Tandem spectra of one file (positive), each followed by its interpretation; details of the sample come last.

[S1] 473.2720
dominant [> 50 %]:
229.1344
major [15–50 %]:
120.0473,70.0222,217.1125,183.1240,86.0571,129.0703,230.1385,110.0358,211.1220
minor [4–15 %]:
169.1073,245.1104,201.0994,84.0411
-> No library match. No formula scored well. Retention 185 s.

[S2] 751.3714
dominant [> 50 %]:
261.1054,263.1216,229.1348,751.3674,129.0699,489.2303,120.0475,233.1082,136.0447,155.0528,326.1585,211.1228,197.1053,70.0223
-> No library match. No formula scored well. Retention 186 s.

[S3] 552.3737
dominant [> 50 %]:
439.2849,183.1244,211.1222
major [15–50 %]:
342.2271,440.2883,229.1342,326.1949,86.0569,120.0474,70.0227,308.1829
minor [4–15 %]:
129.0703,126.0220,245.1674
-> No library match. No formula scored well. Retention 194 s.

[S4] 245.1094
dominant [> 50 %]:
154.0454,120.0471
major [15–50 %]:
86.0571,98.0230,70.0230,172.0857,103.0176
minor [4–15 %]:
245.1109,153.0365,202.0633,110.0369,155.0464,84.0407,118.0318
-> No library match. No formula scored well. Neutral losses: C3H9NO2 to 154.0454. Retention 175 s.

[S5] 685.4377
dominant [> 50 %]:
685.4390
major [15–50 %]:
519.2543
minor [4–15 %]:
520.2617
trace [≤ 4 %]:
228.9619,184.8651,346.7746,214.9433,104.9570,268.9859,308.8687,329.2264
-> Tentative composition C42H63NaO4P+. Another ion of the same compound would help confirm this. Retention 393 s.

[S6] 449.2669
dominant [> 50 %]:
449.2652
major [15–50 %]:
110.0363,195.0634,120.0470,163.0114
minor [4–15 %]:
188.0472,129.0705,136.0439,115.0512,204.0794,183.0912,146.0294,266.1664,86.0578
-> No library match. No formula scored well. Retention 236 s.

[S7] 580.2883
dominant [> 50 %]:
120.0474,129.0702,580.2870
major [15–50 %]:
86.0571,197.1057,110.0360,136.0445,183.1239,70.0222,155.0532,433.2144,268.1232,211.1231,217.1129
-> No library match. No formula scored well. Retention 183 s.

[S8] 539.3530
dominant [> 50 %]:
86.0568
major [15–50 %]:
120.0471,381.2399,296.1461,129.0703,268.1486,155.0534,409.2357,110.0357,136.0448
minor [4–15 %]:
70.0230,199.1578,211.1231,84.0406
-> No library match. No formula scored well. Retention 204 s.

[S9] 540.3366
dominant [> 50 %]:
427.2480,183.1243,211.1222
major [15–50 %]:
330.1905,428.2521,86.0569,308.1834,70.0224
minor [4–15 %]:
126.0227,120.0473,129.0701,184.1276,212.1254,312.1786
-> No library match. No formula scored well. Retention 172 s.

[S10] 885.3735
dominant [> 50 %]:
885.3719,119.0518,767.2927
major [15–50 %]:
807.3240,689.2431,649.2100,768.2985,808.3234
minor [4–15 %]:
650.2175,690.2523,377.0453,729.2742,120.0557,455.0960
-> Tentative composition C42H61O20+. Another ion of the same compound would help confirm this. Confidence 0.70. Retention 394 s.

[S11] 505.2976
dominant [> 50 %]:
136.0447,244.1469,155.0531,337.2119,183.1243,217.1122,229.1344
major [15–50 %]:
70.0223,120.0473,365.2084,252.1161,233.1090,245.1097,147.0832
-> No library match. No formula scored well. Retention 178 s.

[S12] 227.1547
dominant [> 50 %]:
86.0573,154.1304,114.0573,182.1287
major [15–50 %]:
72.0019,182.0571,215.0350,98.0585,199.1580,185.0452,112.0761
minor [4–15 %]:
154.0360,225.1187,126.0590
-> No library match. No formula scored well. Neutral losses: CO to 199.1580. Retention 197 s.

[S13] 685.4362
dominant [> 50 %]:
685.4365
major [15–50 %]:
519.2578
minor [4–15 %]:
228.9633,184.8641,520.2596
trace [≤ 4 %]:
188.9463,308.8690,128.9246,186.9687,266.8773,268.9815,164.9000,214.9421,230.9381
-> Tentative composition C42H63NaO4P+. Another ion of the same compound would help confirm this. Retention 391 s.

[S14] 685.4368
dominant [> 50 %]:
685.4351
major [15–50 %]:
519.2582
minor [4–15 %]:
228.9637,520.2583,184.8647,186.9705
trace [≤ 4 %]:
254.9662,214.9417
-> Ion formula C42H63NaO4P+; adduct and structure open. Another ion of the same compound would help confirm this. Retention 389 s.

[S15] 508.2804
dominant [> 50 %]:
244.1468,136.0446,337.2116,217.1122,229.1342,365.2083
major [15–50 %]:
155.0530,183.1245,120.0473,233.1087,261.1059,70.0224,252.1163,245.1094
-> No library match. No formula scored well. Retention 179 s.

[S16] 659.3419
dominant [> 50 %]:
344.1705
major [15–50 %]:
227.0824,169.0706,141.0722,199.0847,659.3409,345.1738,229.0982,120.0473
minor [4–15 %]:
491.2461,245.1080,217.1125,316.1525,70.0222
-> Tentative composition C32H47N6O9+. The call may need more than this one scan. Confidence 0.77. Retention 179 s.
Candidates for C32H46N6O9 [M+H]+, with the chance of each: CC(N)C(=O)N1CCCC1C(=O)NC(Cc1ccccc1)C(=O)N1CCCC1C(=O)NC(CCC(=O)O)C(=O)NC(C(=O)O)C(C)C (in silico) 0.17 | none of these 0.83

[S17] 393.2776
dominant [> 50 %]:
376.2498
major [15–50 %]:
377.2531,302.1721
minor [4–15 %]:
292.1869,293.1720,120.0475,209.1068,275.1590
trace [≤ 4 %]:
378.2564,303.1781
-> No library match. Candidate ion formulas, none certain: C19H41N2O4S+, score 0.48; C22H37N2O4+, score 0.30. Neutral losses: NH3 to 376.2498. Retention 266 s.

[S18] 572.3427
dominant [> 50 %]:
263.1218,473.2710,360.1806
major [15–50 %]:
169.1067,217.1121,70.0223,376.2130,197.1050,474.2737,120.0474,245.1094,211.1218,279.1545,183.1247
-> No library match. No formula scored well. Retention 195 s.

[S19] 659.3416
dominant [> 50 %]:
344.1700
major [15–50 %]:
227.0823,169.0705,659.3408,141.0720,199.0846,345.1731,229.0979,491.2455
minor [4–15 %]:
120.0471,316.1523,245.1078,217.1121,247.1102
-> Tentative composition C32H47N6O9+. The call may need more than this one scan. Confidence 0.78. Retention 178 s.
Candidates for C32H46N6O9 [M+H]+, with the chance of each: CC(N)C(=O)N1CCCC1C(=O)NC(Cc1ccccc1)C(=O)N1CCCC1C(=O)NC(CCC(=O)O)C(=O)NC(C(=O)O)C(C)C (in silico) 0.17 | none of these 0.83

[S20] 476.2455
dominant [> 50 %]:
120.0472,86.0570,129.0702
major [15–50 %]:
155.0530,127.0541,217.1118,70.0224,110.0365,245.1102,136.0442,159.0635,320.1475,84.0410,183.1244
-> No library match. No formula scored well. Small ions: 127.0541 C10H7+. Retention 170 s.

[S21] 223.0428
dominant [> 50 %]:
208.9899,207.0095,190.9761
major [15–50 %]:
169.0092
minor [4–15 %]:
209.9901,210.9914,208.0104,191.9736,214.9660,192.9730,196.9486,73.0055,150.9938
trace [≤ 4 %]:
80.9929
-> Reads as inorganic or metal-containing ion. A better scan would help confirm this. Confidence 0.75. Retention 241 s.

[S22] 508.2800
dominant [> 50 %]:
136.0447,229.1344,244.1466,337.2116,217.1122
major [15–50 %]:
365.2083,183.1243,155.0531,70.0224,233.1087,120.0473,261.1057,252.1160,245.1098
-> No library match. No formula scored well. Retention 177 s.

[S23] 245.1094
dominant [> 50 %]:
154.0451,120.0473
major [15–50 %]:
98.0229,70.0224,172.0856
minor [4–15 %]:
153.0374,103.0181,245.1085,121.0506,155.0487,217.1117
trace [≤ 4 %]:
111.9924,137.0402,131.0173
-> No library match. No formula scored well. Neutral losses: C3H9NO2 to 154.0451. Retention 173 s.

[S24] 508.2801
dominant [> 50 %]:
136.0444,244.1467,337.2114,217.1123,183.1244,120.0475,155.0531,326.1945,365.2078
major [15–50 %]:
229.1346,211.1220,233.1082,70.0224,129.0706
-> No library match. No formula scored well. Retention 181 s.

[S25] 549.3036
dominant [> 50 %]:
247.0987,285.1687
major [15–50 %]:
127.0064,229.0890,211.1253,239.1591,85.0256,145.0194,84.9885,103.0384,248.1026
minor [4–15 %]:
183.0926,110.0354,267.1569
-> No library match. No formula scored well. Small ions: 103.0384 C4H7O3+. Retention 222 s.

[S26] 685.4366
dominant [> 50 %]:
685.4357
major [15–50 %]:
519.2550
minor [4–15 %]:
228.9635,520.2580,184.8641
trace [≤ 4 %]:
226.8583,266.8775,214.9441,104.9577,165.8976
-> Ion formula C42H63NaO4P+; adduct and structure open. Another ion of the same compound would help confirm this. Retention 385 s.

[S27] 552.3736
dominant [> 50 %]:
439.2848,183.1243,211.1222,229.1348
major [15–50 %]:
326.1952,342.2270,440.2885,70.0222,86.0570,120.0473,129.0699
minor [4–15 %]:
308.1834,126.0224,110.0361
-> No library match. No formula scored well. Retention 195 s.

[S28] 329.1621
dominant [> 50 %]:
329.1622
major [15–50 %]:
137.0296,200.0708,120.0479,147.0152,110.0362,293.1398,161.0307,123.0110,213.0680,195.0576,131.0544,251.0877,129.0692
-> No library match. No formula scored well. Neutral losses: 2 H2O to 293.1398. Retention 196 s.

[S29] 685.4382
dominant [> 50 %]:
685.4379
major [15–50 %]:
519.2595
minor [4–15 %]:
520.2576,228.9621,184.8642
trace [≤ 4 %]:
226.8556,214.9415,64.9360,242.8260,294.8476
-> Ion formula C42H63NaO4P+; adduct and structure open. Another ion of the same compound would help confirm this. Retention 387 s.

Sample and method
Organism or sample type: Paenibacillus
Acquired on: impact HD
Preparation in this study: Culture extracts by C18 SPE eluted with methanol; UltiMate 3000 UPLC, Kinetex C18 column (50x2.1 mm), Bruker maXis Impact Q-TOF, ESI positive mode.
Sample metadata: time: 96 h; medium: Nutrient Broth; treatment: coffee extract; material: bacterial culture extract
Dataset: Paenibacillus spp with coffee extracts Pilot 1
Tags: Paenibacillus, Coffee
